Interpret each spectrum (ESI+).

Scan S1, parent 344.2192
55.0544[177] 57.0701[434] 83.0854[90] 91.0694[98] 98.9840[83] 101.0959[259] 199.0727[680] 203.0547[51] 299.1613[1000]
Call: Neutral losses: C2H7N to 299.1613. Small ions: 101.0959 C6H13O+, 83.0854 C6H11+, 57.0701 C4H9+, 55.0544 C4H7+. RT 334 s.

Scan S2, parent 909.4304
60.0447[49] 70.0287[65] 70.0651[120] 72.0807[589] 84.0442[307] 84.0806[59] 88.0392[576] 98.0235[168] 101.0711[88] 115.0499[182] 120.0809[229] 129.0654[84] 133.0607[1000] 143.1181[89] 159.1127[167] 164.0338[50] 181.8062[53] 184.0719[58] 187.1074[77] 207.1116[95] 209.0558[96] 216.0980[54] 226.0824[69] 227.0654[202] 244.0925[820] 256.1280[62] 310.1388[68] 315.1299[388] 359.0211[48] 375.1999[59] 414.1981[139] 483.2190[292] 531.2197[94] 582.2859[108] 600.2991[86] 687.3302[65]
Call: Ion formula probably C39H61N10O15+. (p = 0.54). RT 245 s.
Assigned peaks: 60.0447 C2H6NO+ | 70.0287 C3H4NO+ | 70.0651 C4H8N+ | 72.0807 C4H10N+ | 84.0442 C4H6NO+ | 84.0806 C5H10N+ | 88.0392 C3H6NO2+ | 98.0235 C4H4NO2+ | 101.0711 C4H9N2O+ | 115.0499 C4H7N2O2+ | 120.0809 C8H10N+ | 129.0654 C5H9N2O2+ | 133.0607 C4H9N2O3+ | 143.1181 C7H15N2O+ | 159.1127 C7H15N2O2+ | 164.0338 C8H6NO3+ | 184.0719 C7H10N3O3+ | 187.1074 C8H15N2O3+ | 216.0980 C8H14N3O4+ | 227.0654 C9H11N2O5+ | 244.0925 C9H14N3O5+ | 310.1388 C14H20N3O5+ | 687.3302 C28H47N8O12+

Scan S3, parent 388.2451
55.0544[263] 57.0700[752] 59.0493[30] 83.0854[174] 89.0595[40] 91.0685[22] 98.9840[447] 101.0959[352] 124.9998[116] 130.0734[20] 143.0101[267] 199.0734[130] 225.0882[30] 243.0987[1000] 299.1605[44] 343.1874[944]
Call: Likely formula C16H35O7P ([M+NH4]+, ion C16H39NO7P+). Class: Organic phosphoric acids and derivatives. (p = 0.81). RT 365 s.
Possible structures for C16H35O7P [M+NH4]+ (probability): CCCCOCCOP(=O)(OCCOCC)OCCOCCCC (in silico): 10% | none of these: 90%
Assigned peaks: 55.0544 C4H7+ | 57.0700 C4H9+ | 83.0854 C6H11+ | 89.0595 C4H9O2+ | 98.9840 H4O4P+ | 101.0959 C6H13O+ | 124.9998 C2H6O4P+ | 143.0101 C2H8O5P+ | 199.0734 C6H16O5P+ (C10H23NO2 lost) | 243.0987 C8H20O6P+ (C8H19NO lost) | 299.1605 C12H28O6P+ (C4H11NO lost) | 343.1874 C14H32O7P+ (C2H7N lost)

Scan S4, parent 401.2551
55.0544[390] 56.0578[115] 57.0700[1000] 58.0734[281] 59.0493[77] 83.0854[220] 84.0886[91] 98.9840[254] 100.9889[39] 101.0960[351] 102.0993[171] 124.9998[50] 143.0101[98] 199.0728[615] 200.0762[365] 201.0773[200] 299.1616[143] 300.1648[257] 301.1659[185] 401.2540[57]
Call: Small ions: 101.0960 C6H13O+, 83.0854 C6H11+, 59.0493 C3H7O+, 57.0700 C4H9+, 55.0544 C4H7+. RT 459 s.

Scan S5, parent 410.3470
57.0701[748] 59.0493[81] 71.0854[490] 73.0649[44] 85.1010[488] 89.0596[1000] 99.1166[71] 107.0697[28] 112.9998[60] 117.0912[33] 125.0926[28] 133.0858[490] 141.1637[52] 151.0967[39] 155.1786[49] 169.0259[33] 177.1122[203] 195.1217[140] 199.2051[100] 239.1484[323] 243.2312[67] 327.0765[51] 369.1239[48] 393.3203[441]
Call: Tentatively 2-[2-[2-[2-(2-undecoxyethoxy)ethoxy]ethoxy]ethoxy]ethanol, CCCCCCCCCCCOCCOCCOCCOCCOCCO or a related isomer (C21H44O6, [M+NH4]+). Class: Organooxygen compounds. (p = 0.56). RT 479 s.
Possible structures for C21H44O6 [M+NH4]+ (probability): 2-[2-[2-[2-(2-undecoxyethoxy)ethoxy]ethoxy]ethoxy]ethanol, CCCCCCCCCCCOCCOCCOCCOCCOCCO: 56% | CC(C)CCCCCCCCOCCOCCOCCOCCOCCO: 6% | CCCCCCCC(C)CCOCCOCCOCCOCCOCCO: 5% | CCC(C)CCCCCCCOCCOCCOCCOCCOCCO: 5% | none of these: 28%
Assigned peaks: 57.0701 C4H9+ | 59.0493 C3H7O+ | 71.0854 C5H11+ | 73.0649 C4H9O+ | 85.1010 C6H13+ | 99.1166 C7H15+ | 141.1637 C10H21+ | 155.1786 C11H23+ | 195.1217 C8H19O5+ | 199.2051 C13H27O+ | 239.1484 C10H23O6+ (C11H25N lost) | 393.3203 C21H45O6+ (NH3 lost)

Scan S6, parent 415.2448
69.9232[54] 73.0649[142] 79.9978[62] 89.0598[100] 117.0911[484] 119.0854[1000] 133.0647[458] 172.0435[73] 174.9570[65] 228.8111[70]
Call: Candidate ion formulas, none certain: C18H40O8P+, score 0.65; C23H36NaO5+, score 0.12. If right, neutral C18H39O8P, [M+H]+. If C18H40O8P+: peaks explained: 133.0647 C9H9O+, 119.0854 C9H11+, 117.0911 C6H13O2+, 89.0598 C4H9O2+, 73.0649 C4H9O+. RT 420 s.

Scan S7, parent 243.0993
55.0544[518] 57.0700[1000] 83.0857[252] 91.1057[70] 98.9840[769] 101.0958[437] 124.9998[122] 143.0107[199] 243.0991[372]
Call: Tentatively 2-butoxyethyl 2-hydroxyethyl hydrogen phosphate, CCCCOCCOP(=O)(O)OCCO or a related isomer (C8H19O6P, [M+H]+). Class: Organic phosphoric acids and derivatives. (p = 0.52). RT 226 s.
Possible structures for C8H19O6P [M+H]+ (probability): 2-butoxyethyl 2-hydroxyethyl hydrogen phosphate, CCCCOCCOP(=O)(O)OCCO: 35% | 2-(2-butoxyethoxy)ethyl dihydrogen phosphate, CCCCOCCOCCOP(=O)(O)O: 16% | none of these: 49%
Assigned peaks: 55.0544 C4H7+ (C4H13O6P lost) | 57.0700 C4H9+ (C4H11O6P lost) | 83.0857 C6H11+ (C2H9O6P lost) | 98.9840 H4O4P+ (C8H16O2 lost) | 101.0958 C6H13O+ (C2H7O5P lost) | 124.9998 C2H6O4P+ (C6H14O2 lost) | 143.0107 C2H8O5P+ (C6H12O lost) | 243.0991 precursor

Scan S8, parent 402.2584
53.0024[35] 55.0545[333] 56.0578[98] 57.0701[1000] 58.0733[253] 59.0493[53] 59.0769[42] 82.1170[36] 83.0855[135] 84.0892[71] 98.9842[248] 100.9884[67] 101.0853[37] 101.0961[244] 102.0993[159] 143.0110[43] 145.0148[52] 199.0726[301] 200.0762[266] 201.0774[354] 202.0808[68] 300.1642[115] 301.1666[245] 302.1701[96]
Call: Small ions: 101.0961 C6H13O+, 83.0855 C6H11+, 59.0493 C3H7O+, 57.0701 C4H9+, 55.0545 C4H7+. RT 460 s.

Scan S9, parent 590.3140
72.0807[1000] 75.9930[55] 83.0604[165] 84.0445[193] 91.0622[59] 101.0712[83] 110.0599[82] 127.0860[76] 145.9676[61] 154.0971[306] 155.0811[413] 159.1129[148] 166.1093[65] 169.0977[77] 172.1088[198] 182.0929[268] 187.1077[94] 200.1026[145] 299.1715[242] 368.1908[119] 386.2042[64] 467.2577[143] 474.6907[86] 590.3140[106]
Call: Likely formula C24H43N7O10 ([M+H]+, ion C24H44N7O10+). (p = 0.76). RT 194 s.
Possible structures for C24H43N7O10 [M+H]+ (probability): CC(NC(=O)C(N)CCC(N)=O)C(=O)NC(C(=O)NC(CO)C(=O)NC(C(=O)NC(CO)C(=O)O)C(C)C)C(C)C (in silico): 15% | none of these: 85%
Assigned peaks: 72.0807 C4H10N+ | 83.0604 C4H7N2+ | 84.0445 C4H6NO+ | 101.0712 C4H9N2O+ | 110.0599 C6H8NO+ | 127.0860 C6H11N2O+ | 154.0971 C7H12N3O+ | 155.0811 C7H11N2O2+ | 159.1129 C7H15N2O2+ | 166.1093 C7H12N5+ | 169.0977 C8H13N2O2+ | 182.0929 C8H12N3O2+ | 187.1077 C8H15N2O3+ | 200.1026 C8H14N3O3+ | 299.1715 C13H23N4O4+ | 368.1908 C15H30NO9+ | 590.3140 precursor

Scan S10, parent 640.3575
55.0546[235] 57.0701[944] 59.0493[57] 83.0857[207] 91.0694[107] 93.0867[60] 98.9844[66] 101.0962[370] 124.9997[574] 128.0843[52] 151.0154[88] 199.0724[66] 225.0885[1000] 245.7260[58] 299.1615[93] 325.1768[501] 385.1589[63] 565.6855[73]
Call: Ion formula probably C31H56NNaO9P+. This ion alone may not settle the call. (p = 0.66). RT 478 s.
Assigned peaks: 55.0546 C4H7+ | 57.0701 C4H9+ | 59.0493 C3H7O+ | 83.0857 C6H11+ | 101.0962 C6H13O+ | 385.1589 C13H31NaO9P+

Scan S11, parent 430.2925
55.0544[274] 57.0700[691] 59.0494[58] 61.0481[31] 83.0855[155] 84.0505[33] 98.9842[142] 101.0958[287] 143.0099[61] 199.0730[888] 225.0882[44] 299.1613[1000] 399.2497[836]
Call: Ion formula probably C19H45NO7P+. (p = 0.61). RT 458 s.
Assigned peaks: 55.0544 C4H7+ | 57.0700 C4H9+ | 59.0494 C3H7O+ | 83.0855 C6H11+ | 98.9842 H4O4P+ | 101.0958 C6H13O+ | 143.0099 C2H8O5P+ | 199.0730 C6H16O5P+ | 225.0882 C8H18O5P+ | 299.1613 C12H28O6P+ (C7H17NO lost) | 399.2497 C18H40O7P+ (CH5N lost)

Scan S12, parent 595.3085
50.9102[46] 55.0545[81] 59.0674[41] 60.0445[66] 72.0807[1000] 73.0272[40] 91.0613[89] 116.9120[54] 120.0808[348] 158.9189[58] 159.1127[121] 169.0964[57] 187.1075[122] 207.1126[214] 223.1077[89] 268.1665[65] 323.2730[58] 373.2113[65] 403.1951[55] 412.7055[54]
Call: Small ions: 159.1127 C7H15N2O2+, 120.0808 C8H10N+, 72.0807 C4H10N+, 60.0445 C2H6NO+, 55.0545 C4H7+. Commonly read as 120.0808 (phenylalanine immonium), though other structures fit. RT 243 s.

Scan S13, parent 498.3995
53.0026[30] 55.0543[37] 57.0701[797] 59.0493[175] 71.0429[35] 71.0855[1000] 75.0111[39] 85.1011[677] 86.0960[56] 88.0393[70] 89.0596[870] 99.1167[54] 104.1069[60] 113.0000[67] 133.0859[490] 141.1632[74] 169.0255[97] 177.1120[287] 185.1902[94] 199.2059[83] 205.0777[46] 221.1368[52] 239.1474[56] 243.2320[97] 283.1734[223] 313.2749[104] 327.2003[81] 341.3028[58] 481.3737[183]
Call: Tentatively CCCCCCCCCCCOCCOCCOCCOCCOCCOCCOCCO or a related isomer (C25H52O8, [M+NH4]+). Class: Organooxygen compounds. (p = 0.52). RT 476 s.
Possible structures for C25H52O8 [M+NH4]+ (probability): CCCCCCCCCCOCC(C)OCCOCCOCCOCCOCCOCCO: 30% | CCCCCCCCCCCOCCOCCOCCOCCOCCOCCOCCO: 12% | none of these: 58%
Assigned peaks: 57.0701 C4H9+ | 59.0493 C3H7O+ | 71.0855 C5H11+ | 85.1011 C6H13+ | 89.0596 C4H9O2+ | 99.1167 C7H15+ | 133.0859 C6H13O3+ | 141.1632 C10H21+ | 177.1120 C8H17O4+ | 185.1902 C12H25O+ | 199.2059 C13H27O+ | 243.2320 C15H31O2+ | 327.2003 C14H31O8+ (C11H25N lost) | 481.3737 C25H53O8+ (NH3 lost)

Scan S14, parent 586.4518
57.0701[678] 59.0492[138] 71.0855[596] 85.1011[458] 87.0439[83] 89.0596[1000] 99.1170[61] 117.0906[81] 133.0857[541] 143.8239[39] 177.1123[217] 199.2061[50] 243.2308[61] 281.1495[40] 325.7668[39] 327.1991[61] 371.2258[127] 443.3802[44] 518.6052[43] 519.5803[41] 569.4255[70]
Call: Tentatively CCCCCCCCCCCOCCOCCOCCOCCOCCOCCOCCOCCOCCO or a related isomer (C29H60O10, [M+NH4]+). Class: Organooxygen compounds. (p = 0.60). RT 476 s.
Possible structures for C29H60O10 [M+NH4]+ (probability): CCCCCCCCCCCOCCOCCOCCOCCOCCOCCOCCOCCOCCO: 60% | none of these: 40%
Assigned peaks: 57.0701 C4H9+ | 59.0492 C3H7O+ | 71.0855 C5H11+ | 85.1011 C6H13+ | 87.0439 C4H7O2+ | 89.0596 C4H9O2+ | 99.1170 C7H15+ | 117.0906 C6H13O2+ | 133.0857 C6H13O3+ | 177.1123 C8H17O4+ | 199.2061 C13H27O+ | 243.2308 C15H31O2+ | 569.4255 C29H61O10+ (NH3 lost)

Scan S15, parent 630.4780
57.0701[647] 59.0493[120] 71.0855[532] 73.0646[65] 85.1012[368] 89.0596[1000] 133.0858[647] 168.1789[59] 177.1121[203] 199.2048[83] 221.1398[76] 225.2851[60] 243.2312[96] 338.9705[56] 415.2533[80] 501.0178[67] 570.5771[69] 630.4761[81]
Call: Tentatively CCCCCCCCCCCOCCOCCOCCOCCOCCOCCOCCOCCOCCOCCO or a related isomer (C31H64O11, [M+NH4]+). Class: Organooxygen compounds. (p = 0.58). RT 477 s.
Possible structures for C31H64O11 [M+NH4]+ (probability): CCCCCCCCCCCOCCOCCOCCOCCOCCOCCOCCOCCOCCOCCO: 58% | none of these: 42%
Assigned peaks: 57.0701 C4H9+ | 59.0493 C3H7O+ | 71.0855 C5H11+ | 73.0646 C4H9O+ | 85.1012 C6H13+ | 89.0596 C4H9O2+ | 133.0858 C6H13O3+ | 177.1121 C8H17O4+ | 199.2048 C13H27O+ | 243.2312 C15H31O2+ | 415.2533 C18H39O10+ | 630.4761 precursor

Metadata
Species: Mus musculus
Instrument: Q Exactive
Extract: 70% methanol
Genotype: wild type
Material: ileum
Project: BAAT knockout mouse metabolome
Repository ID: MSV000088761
